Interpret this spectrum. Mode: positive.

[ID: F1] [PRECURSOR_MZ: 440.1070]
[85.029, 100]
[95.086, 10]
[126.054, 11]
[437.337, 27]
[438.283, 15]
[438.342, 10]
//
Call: Small ions: 95.086 C7H11+, 85.029 C4H5O2+. Elutes at 14.0 min.

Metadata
Organism: Melophlus (sponge)
Study design: Marine sponges of many genera from several tropical locations were profiled by LC-MS/MS to study bromotyrosine alkaloids and their link to the microbiome. The design is observational, comparing sponge genera, with technical replicate injections per specimen.
Run details: extract: dichloromethane-methanol (1:1); method: C18 reversed phase, positive ESI, Bruker ImpactII Qq-TOF; setting: Guam; material: frozen sponge tissue
Title: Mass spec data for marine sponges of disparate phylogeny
